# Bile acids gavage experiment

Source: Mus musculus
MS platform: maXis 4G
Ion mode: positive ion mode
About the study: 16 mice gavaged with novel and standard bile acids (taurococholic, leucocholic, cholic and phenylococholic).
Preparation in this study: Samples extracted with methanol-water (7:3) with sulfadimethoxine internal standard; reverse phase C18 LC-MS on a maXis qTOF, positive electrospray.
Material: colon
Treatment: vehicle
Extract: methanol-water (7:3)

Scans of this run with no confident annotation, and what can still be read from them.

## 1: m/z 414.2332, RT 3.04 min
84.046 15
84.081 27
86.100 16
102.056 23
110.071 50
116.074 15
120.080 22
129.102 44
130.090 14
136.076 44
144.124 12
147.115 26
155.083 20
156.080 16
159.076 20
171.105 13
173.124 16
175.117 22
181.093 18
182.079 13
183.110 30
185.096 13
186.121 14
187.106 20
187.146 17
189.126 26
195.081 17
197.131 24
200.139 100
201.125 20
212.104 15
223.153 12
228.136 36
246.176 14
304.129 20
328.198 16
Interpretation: Fragments with one fitting formula: 159.076 C6H11N2O3+, 156.080 C11H10N+, 144.124 C5H14N5+, 136.076 C8H10NO+, 110.071 C5H8N3+, 102.056 C4H8NO2+, 84.081 C5H10N+.

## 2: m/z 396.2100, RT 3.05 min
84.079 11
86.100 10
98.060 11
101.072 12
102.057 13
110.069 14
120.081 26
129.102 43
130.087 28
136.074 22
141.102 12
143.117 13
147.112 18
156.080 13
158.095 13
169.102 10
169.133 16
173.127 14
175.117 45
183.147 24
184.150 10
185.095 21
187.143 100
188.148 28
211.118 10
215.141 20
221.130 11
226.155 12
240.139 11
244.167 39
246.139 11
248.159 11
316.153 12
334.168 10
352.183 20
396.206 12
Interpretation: Tentative composition C19H30N3O6+.
Ranked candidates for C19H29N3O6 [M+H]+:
  Thr-Ile-Tyr, CCC(C)C(NC(=O)C(N)C(C)O)C(=O)NC(Cc1ccc(O)cc1)C(=O)O 13%
  CC(C)(C)OC(=O)NC(Cc1ccc(O)cc1)C(=O)NC(CCCN)C(=O)O 4%
  Leu-Thr-Tyr, CC(C)CC(N)C(=O)NC(C(=O)NC(Cc1ccc(O)cc1)C(=O)O)C(C)O 4%
  other 79%
Peak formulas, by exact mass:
  98.060: C5H8NO+
  120.081: C8H10N+
  129.102: C6H13N2O+
  141.102: C7H13N2O+
  169.102: C13H13+
  169.133: C9H17N2O+
  187.143: C9H19N2O2+
  211.118: C8H19O6+ loss of C11H11N3
  215.141: C13H17N3+•
  226.155: C11H20N3O2+ loss of C8H10O4
  240.139: C16H18NO+ loss of C3H12N2O5
  316.153: C18H22NO4+ loss of CH8N2O2

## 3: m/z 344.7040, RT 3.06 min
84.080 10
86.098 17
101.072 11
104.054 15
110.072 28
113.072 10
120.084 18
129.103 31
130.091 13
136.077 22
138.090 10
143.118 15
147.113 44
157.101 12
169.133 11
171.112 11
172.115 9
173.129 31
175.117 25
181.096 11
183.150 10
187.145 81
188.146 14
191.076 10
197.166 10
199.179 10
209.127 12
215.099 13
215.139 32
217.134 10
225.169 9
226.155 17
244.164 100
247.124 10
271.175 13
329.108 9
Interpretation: Fragments with one fitting formula: 143.118 C7H15N2O+, 129.103 C6H13N2O+, 113.072 C5H9N2O+, 101.072 C4H9N2O+, 84.080 C5H10N+.

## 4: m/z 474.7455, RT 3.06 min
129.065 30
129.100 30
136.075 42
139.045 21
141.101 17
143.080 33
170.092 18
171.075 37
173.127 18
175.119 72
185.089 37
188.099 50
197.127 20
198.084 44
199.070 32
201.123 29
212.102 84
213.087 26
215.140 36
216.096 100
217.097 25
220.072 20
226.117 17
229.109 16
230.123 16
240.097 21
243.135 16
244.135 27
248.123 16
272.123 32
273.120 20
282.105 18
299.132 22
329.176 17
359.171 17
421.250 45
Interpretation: Fragments with one fitting formula: 170.092 C7H12N3O2+.

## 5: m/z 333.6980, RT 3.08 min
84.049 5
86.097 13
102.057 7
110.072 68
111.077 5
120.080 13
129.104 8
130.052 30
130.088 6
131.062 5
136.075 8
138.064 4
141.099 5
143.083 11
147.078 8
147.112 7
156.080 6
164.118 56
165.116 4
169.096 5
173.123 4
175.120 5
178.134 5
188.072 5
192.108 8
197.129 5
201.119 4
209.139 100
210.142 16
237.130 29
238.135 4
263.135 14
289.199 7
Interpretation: Fragments with one fitting formula: 120.080 C8H10N+, 86.097 C5H12N+.

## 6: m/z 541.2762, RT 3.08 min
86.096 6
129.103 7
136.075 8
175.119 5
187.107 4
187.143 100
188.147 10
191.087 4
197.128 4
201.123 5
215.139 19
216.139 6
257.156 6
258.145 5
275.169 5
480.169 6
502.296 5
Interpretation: Fragments with one fitting formula: 129.103 C6H13N2O+, 86.096 C5H12N+.

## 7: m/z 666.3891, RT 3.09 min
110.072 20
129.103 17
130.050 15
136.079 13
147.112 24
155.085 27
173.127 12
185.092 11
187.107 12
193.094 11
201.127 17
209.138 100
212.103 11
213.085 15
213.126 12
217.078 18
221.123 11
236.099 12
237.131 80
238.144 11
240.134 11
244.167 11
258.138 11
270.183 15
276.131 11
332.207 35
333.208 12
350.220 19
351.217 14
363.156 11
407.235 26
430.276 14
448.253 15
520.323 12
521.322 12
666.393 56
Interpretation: Ion C30H52N9O8+, likely [M+H]+ of C30H51N9O8; structure open. This scan alone may not settle the call.
Peak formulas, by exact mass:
  110.072: C5H8N3+
  129.103: C6H13N2O+
  130.050: C5H8NO3+
  147.112: C6H15N2O2+
  155.085: C12H11+
  185.092: C8H13N2O3+
  187.107: C8H15N2O3+
  201.127: C14H17O+
  209.138: C9H21O5+
  212.103: C9H14N3O3+
  213.126: C13H15N3+•
  236.099: C6H14N5O5+
  237.131: C6H17N6O4+
  238.144: C13H20NO3+
  240.134: C11H18N3O3+
  407.235: C14H31N8O6+
  666.393: precursor

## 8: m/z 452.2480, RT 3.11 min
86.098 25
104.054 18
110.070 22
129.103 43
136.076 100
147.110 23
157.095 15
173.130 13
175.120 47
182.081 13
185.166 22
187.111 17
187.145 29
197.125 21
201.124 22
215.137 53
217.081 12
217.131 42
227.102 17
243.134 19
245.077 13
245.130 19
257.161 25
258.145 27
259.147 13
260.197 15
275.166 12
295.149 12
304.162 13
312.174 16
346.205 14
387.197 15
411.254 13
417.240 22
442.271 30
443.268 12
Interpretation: Fragments with one fitting formula: 136.076 C8H10NO+, 129.103 C6H13N2O+.
